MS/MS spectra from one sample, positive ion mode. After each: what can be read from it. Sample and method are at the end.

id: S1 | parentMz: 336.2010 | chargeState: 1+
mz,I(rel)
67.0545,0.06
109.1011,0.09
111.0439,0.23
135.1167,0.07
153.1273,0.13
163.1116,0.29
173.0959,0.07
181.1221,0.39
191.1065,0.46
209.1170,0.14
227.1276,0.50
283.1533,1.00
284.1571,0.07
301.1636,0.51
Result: Tentatively the lipid MG 12:2;O3 (C15H26O7, [M+NH4]+). Elutes at 143 s.
Assigned peaks: 301.1636: C15H25O6+ | 283.1533: C15H23O5+ | 227.1276: C12H19O4+ | 209.1170: C12H17O3+ | 191.1065: C12H15O2+ | 181.1221: C11H17O2+ | 173.0959: C12H13O+ | 163.1116: C11H15O+ | 153.1273: C10H17O+ | 135.1167: C10H15+ | 111.0439: C6H7O2+ | 109.1011: C8H13+ | 67.0545: C5H7+

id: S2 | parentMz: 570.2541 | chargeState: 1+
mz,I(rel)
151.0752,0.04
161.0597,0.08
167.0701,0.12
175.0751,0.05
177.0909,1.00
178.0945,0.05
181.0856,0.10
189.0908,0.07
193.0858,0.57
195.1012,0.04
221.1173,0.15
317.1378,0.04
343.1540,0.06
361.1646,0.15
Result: [M+NH4]+ of C27H36O12; a weak lead is COc1cc(C2Oc3c(OC)cc(CCCO)cc3C2COC2OC(CO)C(O)C(O)C2O)cc(OC)c1O or something close to it. Likely class: 2-arylbenzofuran flavonoids. Elutes at 137 s.
Structure candidates for C27H36O12 [M+NH4]+, most likely first: COc1cc(C2Oc3c(OC)cc(CCCO)cc3C2COC2OC(CO)C(O)C(O)C2O)cc(OC)c1O: 0.25 | something else: 0.75
Assigned peaks: 361.1646: C20H25O6+ | 343.1540: C20H23O5+ | 221.1173: C13H17O3+ | 193.0858: C11H13O3+ | 189.0908: C12H13O2+ | 181.0856: C10H13O3+ | 177.0909: C11H13O2+ | 175.0751: C11H11O2+ | 167.0701: C9H11O3+ | 161.0597: C10H9O2+

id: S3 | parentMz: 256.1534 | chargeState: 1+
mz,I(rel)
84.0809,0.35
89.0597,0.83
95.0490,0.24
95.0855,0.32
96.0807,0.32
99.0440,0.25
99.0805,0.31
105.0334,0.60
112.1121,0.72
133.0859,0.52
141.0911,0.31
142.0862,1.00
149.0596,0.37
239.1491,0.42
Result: The ion is C13H22NO4+. A better scan would help confirm this. Elutes at 149 s.
Assigned peaks: 141.0911: C8H13O2+ | 133.0859: C6H13O3+ | 105.0334: C7H5O+ | 99.0805: C6H11O+ | 99.0440: C5H7O2+ | 95.0855: C7H11+ | 95.0490: C6H7O+ | 89.0597: C4H9O2+

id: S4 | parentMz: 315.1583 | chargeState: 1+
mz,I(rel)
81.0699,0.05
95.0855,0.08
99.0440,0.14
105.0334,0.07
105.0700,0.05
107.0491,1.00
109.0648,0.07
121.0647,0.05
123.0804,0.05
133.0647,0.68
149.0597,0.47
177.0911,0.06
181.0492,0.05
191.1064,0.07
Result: Tentative composition C19H23O4+. Elutes at 145 s.
Assigned peaks: 191.1064: C12H15O2+ | 181.0492: C9H9O4+ | 177.0911: C11H13O2+ | 149.0597: C9H9O2+ | 133.0647: C9H9O+ | 123.0804: C8H11O+ | 121.0647: C8H9O+ | 109.0648: C7H9O+ | 107.0491: C7H7O+ | 105.0700: C8H9+ | 105.0334: C7H5O+ | 99.0440: C5H7O2+ | 95.0855: C7H11+ | 81.0699: C6H9+

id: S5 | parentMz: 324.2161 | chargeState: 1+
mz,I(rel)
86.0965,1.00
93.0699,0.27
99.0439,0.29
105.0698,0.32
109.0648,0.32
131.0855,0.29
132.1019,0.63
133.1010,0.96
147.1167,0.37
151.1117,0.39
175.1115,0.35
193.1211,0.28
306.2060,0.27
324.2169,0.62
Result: Likely JA-L-Ile, CCC=CCC1C(=O)CCC1CC(=O)NC(C(=O)O)C(C)CC or a close isomer (C18H29NO4, [M+H]+). Likely class: Carboxylic acids and derivatives. Elutes at 135 s.
Structure candidates for C18H29NO4 [M+H]+, most likely first: JA-L-Ile, CCC=CCC1C(=O)CCC1CC(=O)NC(C(=O)O)C(C)CC: 0.88 | CCC=CCC1C(=O)CCC1CC(=O)NC(CC(C)C)C(=O)O: 0.03 | something else: 0.09
Assigned peaks: 324.2169: precursor | 306.2060: C18H28NO3+ | 175.1115: C12H15O+ | 151.1117: C10H15O+ | 147.1167: C11H15+ | 133.1010: C10H13+ | 132.1019: C6H14NO2+ | 131.0855: C10H11+ | 109.0648: C7H9O+ | 105.0698: C8H9+ | 99.0439: C5H7O2+ | 93.0699: C7H9+ | 86.0965: C5H12N+

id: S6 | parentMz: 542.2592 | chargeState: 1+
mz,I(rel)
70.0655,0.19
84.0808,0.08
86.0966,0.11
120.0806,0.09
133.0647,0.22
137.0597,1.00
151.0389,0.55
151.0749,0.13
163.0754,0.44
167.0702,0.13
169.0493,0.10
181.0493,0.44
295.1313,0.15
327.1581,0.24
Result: [M+NH4]+ of C26H36O11; a weak lead is Secoisolariciresinol monoglucoside, COc1cc(CC(CO)C(COC2OC(CO)C(O)C(O)C2O)Cc2ccc(O)c(OC)c2)ccc1O or something close to it. Likely class: Lignan glycosides. Elutes at 134 s.
Structure candidates for C26H36O11 [M+NH4]+, most likely first: Secoisolariciresinol monoglucoside, COc1cc(CC(CO)C(COC2OC(CO)C(O)C(O)C2O)Cc2ccc(O)c(OC)c2)ccc1O: 0.41 | COc1cc(CC(CO)C(CO)Cc2ccc(OC3OC(CO)C(O)C(O)C3O)c(OC)c2)ccc1O: 0.04 | something else: 0.55
Assigned peaks: 181.0493: C9H9O4+ | 169.0493: C8H9O4+ | 167.0702: C9H11O3+ | 163.0754: C10H11O2+ | 151.0749: C9H11O2+ | 151.0389: C8H7O3+ | 137.0597: C8H9O2+ | 133.0647: C9H9O+

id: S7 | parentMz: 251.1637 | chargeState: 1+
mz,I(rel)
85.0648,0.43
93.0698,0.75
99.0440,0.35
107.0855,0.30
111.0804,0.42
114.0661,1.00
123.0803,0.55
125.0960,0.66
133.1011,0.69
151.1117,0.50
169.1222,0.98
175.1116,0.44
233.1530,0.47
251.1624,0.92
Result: Losses from the precursor: H2O to 233.1530. By mass alone: 169.1222 C10H17O2+, 151.1117 C10H15O+, 133.1011 C10H13+, 125.0960 C8H13O+, 123.0803 C8H11O+, 111.0804 C7H11O+, 107.0855 C8H11+, 99.0440 C5H7O2+, 93.0698 C7H9+, 85.0648 C5H9O+. No formula scored well. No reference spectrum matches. Elutes at 139 s.

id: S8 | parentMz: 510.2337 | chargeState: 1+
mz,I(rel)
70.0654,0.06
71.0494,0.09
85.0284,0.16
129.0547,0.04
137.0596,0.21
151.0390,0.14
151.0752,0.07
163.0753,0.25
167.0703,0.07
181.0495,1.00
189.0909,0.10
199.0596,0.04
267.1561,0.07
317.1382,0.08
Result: Likely formula C25H32O10 ([M+NH4]+, ion C25H36NO10+). A better scan would help confirm this. Elutes at 132 s.
Assigned peaks: 317.1382: C18H21O5+ | 189.0909: C12H13O2+ | 181.0495: C9H9O4+ | 167.0703: C9H11O3+ | 163.0753: C10H11O2+ | 151.0752: C9H11O2+ | 151.0390: C8H7O3+ | 137.0596: C8H9O2+ | 85.0284: C4H5O2+ | 71.0494: C4H7O+

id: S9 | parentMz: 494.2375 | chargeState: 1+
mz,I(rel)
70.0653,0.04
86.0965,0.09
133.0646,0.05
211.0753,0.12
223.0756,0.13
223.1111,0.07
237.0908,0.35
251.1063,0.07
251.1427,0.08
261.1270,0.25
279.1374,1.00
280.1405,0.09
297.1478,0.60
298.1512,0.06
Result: The ion is C25H36NO9+. Elutes at 127 s.
Assigned peaks: 297.1478: C19H21O3+ | 261.1270: C19H17O+ | 251.1427: C18H19O+ | 251.1063: C17H15O2+ | 237.0908: C16H13O2+ | 223.1111: C16H15O+ | 223.0756: C15H11O2+ | 211.0753: C14H11O2+ | 133.0646: C9H9O+

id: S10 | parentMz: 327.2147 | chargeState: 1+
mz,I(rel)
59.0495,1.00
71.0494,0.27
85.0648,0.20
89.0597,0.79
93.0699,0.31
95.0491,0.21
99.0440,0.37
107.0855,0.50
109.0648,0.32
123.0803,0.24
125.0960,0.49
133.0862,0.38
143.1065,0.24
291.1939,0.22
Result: Likely formula C18H30O5 ([M+H]+, ion C18H31O5+). Elutes at 148 s.
Assigned peaks: 143.1065: C8H15O2+ | 125.0960: C8H13O+ | 123.0803: C8H11O+ | 109.0648: C7H9O+ | 107.0855: C8H11+ | 99.0440: C5H7O2+ | 95.0491: C6H7O+ | 93.0699: C7H9+ | 85.0648: C5H9O+ | 71.0494: C4H7O+ | 59.0495: C3H7O+

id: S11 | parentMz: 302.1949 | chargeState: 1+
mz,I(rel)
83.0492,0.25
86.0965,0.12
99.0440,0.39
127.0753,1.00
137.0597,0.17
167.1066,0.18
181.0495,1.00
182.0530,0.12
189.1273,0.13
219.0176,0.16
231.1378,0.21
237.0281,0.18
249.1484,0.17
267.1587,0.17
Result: Likely formula C15H24O5 ([M+NH4]+, ion C15H28NO5+). Elutes at 128 s.
Assigned peaks: 267.1587: C15H23O4+ | 249.1484: C15H21O3+ | 231.1378: C15H19O2+ | 189.1273: C13H17O+ | 167.1066: C10H15O2+ | 137.0597: C8H9O2+ | 127.0753: C7H11O2+ | 99.0440: C5H7O2+ | 83.0492: C5H7O+

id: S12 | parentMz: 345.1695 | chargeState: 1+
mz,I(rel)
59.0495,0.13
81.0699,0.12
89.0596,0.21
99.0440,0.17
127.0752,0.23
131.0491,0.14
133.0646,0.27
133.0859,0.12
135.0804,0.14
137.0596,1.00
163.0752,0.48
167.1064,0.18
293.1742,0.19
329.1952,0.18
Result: By mass alone: 135.0804 C9H11O+, 133.0859 C6H13O3+, 127.0752 C7H11O2+, 99.0440 C5H7O2+, 89.0596 C4H9O2+, 81.0699 C6H9+, 59.0495 C3H7O+. No formula scored well. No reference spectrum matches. Elutes at 147 s.

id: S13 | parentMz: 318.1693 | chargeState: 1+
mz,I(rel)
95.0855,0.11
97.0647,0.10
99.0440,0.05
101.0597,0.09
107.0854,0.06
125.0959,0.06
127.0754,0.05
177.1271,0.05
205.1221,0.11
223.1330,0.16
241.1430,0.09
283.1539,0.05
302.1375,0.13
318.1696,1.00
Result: Tentative composition C18H24NO4+. Elutes at 148 s.
Assigned peaks: 318.1696: precursor | 302.1375: C17H20NO4+ | 241.1430: C13H21O4+ | 223.1330: C13H19O3+ | 205.1221: C13H17O2+ | 177.1271: C12H17O+ | 127.0754: C7H11O2+ | 125.0959: C8H13O+ | 107.0854: C8H11+ | 101.0597: C5H9O2+ | 99.0440: C5H7O2+ | 97.0647: C6H9O+ | 95.0855: C7H11+

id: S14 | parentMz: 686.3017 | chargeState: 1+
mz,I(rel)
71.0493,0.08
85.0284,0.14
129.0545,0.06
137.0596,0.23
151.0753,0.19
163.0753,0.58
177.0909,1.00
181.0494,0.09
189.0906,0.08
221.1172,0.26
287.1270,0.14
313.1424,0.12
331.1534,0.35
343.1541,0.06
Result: [M+NH4]+ of C32H44O15; a weak lead is COc1cc(C2Oc3c(OC)cc(CCCOC4OC(CO)C(O)C(O)C4O)cc3C2COC2OC(C)C(O)C(O)C2O)ccc1O or something close to it. Likely class: 2-arylbenzofuran flavonoids. Elutes at 128 s.
Structure candidates for C32H44O15 [M+NH4]+, most likely first: COc1cc(C2Oc3c(OC)cc(CCCO)cc3C2COC2OC(COC3OC(C)C(O)C(O)C3O)C(O)C(O)C2O)ccc1O: 0.18 | COc1cc(C2Oc3c(OC)cc(CCCOC4OC(CO)C(O)C(O)C4O)cc3C2COC2OC(C)C(O)C(O)C2O)ccc1O: 0.14 | COc1cc(C2Oc3c(OC)cc(CCCO)cc3C2COC2OC(CO)C(O)C(O)C2O)ccc1OC1OC(C)C(O)C(O)C1O (in silico): 0.06 | something else: 0.62
Assigned peaks: 343.1541: C20H23O5+ | 331.1534: C19H23O5+ | 313.1424: C19H21O4+ | 287.1270: C17H19O4+ | 221.1172: C13H17O3+ | 189.0906: C12H13O2+ | 181.0494: C9H9O4+ | 177.0909: C11H13O2+ | 163.0753: C10H11O2+ | 151.0753: C9H11O2+ | 137.0596: C8H9O2+ | 129.0545: C6H9O3+ | 85.0284: C4H5O2+ | 71.0493: C4H7O+

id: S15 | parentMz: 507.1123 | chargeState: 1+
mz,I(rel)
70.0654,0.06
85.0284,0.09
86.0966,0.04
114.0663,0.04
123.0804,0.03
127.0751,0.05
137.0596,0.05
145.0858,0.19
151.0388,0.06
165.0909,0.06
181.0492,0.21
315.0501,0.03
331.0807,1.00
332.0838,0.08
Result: Likely 7-GlcA tricin, COc1cc(-c2cc(=O)c3c(O)cc(OC4OC(C(=O)O)C(O)C(O)C4O)cc3o2)cc(OC)c1O or a close isomer (C23H22O13, [M+H]+). Likely class: Flavonoids. Elutes at 144 s.
Assigned peaks: 331.0807: C17H15O7+ | 181.0492: C9H9O4+ | 165.0909: C10H13O2+ | 151.0388: C8H7O3+ | 145.0858: C7H13O3+ | 137.0596: C8H9O2+ | 127.0751: C7H11O2+ | 85.0284: C4H5O2+

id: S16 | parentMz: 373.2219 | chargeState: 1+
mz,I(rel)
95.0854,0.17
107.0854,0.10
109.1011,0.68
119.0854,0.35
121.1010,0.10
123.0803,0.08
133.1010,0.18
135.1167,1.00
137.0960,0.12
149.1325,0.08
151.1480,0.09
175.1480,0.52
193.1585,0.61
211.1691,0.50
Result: Likely formula C19H32O7 ([M+H]+, ion C19H33O7+). Likely class: Fatty Acyls. Elutes at 138 s.
Structure candidates for C19H32O7 [M+H]+, most likely first: CC1=CC(=O)CC(C)(C)C1CCC(C)OC1OC(CO)C(O)C(O)C1O: 0.12 | something else: 0.88
Assigned peaks: 211.1691: C13H23O2+ | 193.1585: C13H21O+ | 175.1480: C13H19+ | 151.1480: C11H19+ | 149.1325: C11H17+ | 137.0960: C9H13O+ | 135.1167: C10H15+ | 133.1010: C10H13+ | 123.0803: C8H11O+ | 121.1010: C9H13+ | 119.0854: C9H11+ | 109.1011: C8H13+ | 107.0854: C8H11+ | 95.0854: C7H11+

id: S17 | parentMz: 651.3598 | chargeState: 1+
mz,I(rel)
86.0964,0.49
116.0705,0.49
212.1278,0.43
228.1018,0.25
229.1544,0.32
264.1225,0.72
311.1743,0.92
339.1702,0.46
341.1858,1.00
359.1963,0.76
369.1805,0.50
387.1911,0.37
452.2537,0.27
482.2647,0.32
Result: Tentative composition C32H51N4O10+. Elutes at 144 s.
Assigned peaks: 482.2647: C29H38O6+• | 387.1911: C21H27N2O5+ | 369.1805: C21H25N2O4+ | 359.1963: C20H27N2O4+ | 341.1858: C20H25N2O3+ | 339.1702: C20H23N2O3+ | 311.1743: C19H23N2O2+ | 264.1225: C14H18NO4+ | 229.1544: C11H21N2O3+ | 228.1018: C14H14NO2+ | 212.1278: C11H18NO3+ | 116.0705: C5H10NO2+ | 86.0964: C5H12N+

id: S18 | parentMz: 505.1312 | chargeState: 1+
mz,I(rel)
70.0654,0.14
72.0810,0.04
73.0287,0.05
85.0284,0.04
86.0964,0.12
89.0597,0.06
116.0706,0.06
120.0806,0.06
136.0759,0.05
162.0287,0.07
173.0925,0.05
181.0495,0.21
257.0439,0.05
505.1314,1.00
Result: By mass alone: 173.0925 C7H13N2O3+, 136.0759 C8H10NO+, 120.0806 C8H10N+, 116.0706 C5H10NO2+, 89.0597 C4H9O2+, 86.0964 C5H12N+, 85.0284 C4H5O2+, 73.0287 C3H5O2+, 72.0810 C4H10N+, 70.0654 C4H8N+. No formula scored well. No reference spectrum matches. Elutes at 129 s.

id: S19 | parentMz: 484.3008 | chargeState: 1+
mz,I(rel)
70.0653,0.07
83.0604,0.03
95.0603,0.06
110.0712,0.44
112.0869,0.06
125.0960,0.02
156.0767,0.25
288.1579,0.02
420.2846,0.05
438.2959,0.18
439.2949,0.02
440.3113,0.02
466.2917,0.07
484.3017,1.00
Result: Likely formula C24H41N3O7 ([M+H]+, ion C24H42N3O7+). Likely class: Carboxylic acids and derivatives. A better scan would help confirm this. Elutes at 145 s.
Assigned peaks: 484.3017: precursor | 466.2917: C24H40N3O6+ | 440.3113: C23H42N3O5+ | 438.2959: C23H40N3O5+ | 420.2846: C23H38N3O4+ | 156.0767: C6H10N3O2+ | 125.0960: C8H13O+ | 112.0869: C5H10N3+ | 110.0712: C5H8N3+ | 95.0603: C5H7N2+ | 83.0604: C4H7N2+ | 70.0653: C4H8N+

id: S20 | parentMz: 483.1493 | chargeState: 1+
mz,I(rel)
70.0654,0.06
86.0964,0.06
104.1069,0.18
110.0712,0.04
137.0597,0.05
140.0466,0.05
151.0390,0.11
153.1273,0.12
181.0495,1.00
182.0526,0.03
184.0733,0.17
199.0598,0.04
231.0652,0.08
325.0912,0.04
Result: [M+H]+ of C22H26O12; a weak lead is 4-Hydroxy-2-methoxyphenol 1-O-(6-O-syringoyl)glucoside, COc1cc(O)ccc1OC1OC(COC(=O)c2cc(OC)c(O)c(OC)c2)C(O)C(O)C1O or something close to it. Likely class: Tannins. Elutes at 129 s.
Structure candidates for C22H26O12 [M+H]+, most likely first: COc1cc(OC2OC(COC(=O)c3cc(OC)c(O)c(OC)c3)C(O)C(O)C2O)ccc1O: 0.13 | 4-Hydroxy-2-methoxyphenol 1-O-(6-O-syringoyl)glucoside, COc1cc(O)ccc1OC1OC(COC(=O)c2cc(OC)c(O)c(OC)c2)C(O)C(O)C1O: 0.07 | something else: 0.80
Assigned peaks: 325.0912: C15H17O8+ | 231.0652: C13H11O4+ | 184.0733: C9H12O4+• | 181.0495: C9H9O4+ | 153.1273: C10H17O+ | 151.0390: C8H7O3+ | 137.0597: C8H9O2+

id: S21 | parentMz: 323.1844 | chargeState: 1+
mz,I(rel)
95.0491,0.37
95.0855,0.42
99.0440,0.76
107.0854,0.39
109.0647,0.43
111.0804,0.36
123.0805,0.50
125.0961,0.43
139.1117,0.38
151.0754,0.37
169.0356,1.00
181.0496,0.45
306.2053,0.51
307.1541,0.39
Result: By mass alone: 139.1117 C9H15O+, 125.0961 C8H13O+, 123.0805 C8H11O+, 111.0804 C7H11O+, 109.0647 C7H9O+, 107.0854 C8H11+, 99.0440 C5H7O2+, 95.0855 C7H11+, 95.0491 C6H7O+. No formula scored well. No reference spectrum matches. Elutes at 143 s.

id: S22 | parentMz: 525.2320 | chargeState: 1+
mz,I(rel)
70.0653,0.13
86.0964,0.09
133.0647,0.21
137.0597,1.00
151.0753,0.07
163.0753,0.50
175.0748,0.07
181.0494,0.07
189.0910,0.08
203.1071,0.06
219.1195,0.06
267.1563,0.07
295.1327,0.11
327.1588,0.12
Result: By mass alone: 86.0964 C5H12N+, 70.0653 C4H8N+. No formula scored well. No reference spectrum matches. Elutes at 133 s.

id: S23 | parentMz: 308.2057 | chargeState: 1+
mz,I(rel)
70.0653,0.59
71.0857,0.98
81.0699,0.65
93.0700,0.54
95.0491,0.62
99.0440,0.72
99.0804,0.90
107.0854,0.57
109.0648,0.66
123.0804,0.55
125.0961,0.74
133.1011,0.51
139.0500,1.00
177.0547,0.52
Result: Tentative composition C14H30NO6+. Another ion of the same compound would help confirm this. Elutes at 135 s.
Assigned peaks: 133.1011: C10H13+ | 125.0961: C8H13O+ | 123.0804: C8H11O+ | 109.0648: C7H9O+ | 107.0854: C8H11+ | 99.0804: C6H11O+ | 99.0440: C5H7O2+ | 95.0491: C6H7O+ | 93.0700: C7H9+ | 81.0699: C6H9+ | 71.0857: C5H11+ | 70.0653: C4H8N+

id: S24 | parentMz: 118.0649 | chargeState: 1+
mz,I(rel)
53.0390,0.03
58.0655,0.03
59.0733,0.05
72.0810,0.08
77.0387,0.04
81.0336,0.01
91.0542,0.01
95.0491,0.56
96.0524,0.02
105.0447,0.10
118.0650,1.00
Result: Tentative composition C8H8N+. Elutes at 148 s.

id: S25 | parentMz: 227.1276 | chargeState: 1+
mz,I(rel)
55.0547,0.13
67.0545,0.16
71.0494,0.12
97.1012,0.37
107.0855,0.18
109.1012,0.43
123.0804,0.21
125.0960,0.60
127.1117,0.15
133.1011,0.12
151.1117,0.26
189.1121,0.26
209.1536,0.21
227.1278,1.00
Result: Likely formula C12H18O4 ([M+H]+, ion C12H19O4+). Elutes at 135 s.
Assigned peaks: 227.1278: precursor | 189.1121: C9H17O4+ | 151.1117: C10H15O+ | 133.1011: C10H13+ | 127.1117: C8H15O+ | 125.0960: C8H13O+ | 123.0804: C8H11O+ | 109.1012: C8H13+ | 107.0855: C8H11+ | 97.1012: C7H13+ | 71.0494: C4H7O+ | 67.0545: C5H7+ | 55.0547: C4H7+

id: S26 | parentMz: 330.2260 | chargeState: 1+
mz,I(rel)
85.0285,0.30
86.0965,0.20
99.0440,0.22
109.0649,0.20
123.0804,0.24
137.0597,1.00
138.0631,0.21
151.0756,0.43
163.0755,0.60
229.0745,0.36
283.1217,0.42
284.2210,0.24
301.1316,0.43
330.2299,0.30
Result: The ion is C17H32NO5+. A better scan would help confirm this. Elutes at 133 s.
Assigned peaks: 330.2299: precursor | 284.2210: C16H30NO3+ | 163.0755: C10H11O2+ | 151.0756: C9H11O2+ | 137.0597: C8H9O2+ | 123.0804: C8H11O+ | 109.0649: C7H9O+ | 99.0440: C5H7O2+ | 86.0965: C5H12N+ | 85.0285: C4H5O2+

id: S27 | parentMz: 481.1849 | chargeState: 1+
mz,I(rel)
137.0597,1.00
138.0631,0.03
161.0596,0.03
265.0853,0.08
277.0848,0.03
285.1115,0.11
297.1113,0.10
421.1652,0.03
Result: Likely formula C27H28O8 ([M+H]+, ion C27H29O8+). Elutes at 137 s.
Assigned peaks: 297.1113: C18H17O4+ | 285.1115: C17H17O4+ | 265.0853: C17H13O3+ | 137.0597: C8H9O2+

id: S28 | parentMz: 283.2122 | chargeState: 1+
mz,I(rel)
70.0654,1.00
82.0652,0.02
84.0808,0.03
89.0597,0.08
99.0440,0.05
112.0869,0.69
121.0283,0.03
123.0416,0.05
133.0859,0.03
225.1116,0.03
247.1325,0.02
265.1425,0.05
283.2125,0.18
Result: By mass alone: 112.0869 C5H10N3+, 70.0654 C4H8N+. Tentative formulas, best first: C14H27N4O2+, score 0.19. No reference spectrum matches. Elutes at 127 s.

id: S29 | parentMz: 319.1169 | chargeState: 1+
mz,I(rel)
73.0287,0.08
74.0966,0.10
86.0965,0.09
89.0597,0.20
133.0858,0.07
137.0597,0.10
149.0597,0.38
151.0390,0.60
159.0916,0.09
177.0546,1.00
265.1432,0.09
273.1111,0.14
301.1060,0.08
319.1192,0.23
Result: Likely formula C17H18O6 ([M+H]+, ion C17H19O6+). Elutes at 131 s.
Assigned peaks: 319.1192: precursor | 301.1060: C17H17O5+ | 273.1111: C16H17O4+ | 177.0546: C10H9O3+ | 151.0390: C8H7O3+ | 149.0597: C9H9O2+ | 137.0597: C8H9O2+ | 133.0858: C6H13O3+ | 89.0597: C4H9O2+ | 73.0287: C3H5O2+

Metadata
Source given for the study: environmental samples
Mass spectrometer: Q Exactive
Preparation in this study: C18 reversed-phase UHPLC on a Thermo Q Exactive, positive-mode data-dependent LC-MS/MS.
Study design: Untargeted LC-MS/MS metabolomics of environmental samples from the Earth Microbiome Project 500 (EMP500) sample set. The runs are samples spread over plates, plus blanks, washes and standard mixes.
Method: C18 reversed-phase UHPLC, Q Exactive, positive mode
Data set: EMP 500 Metabolomics
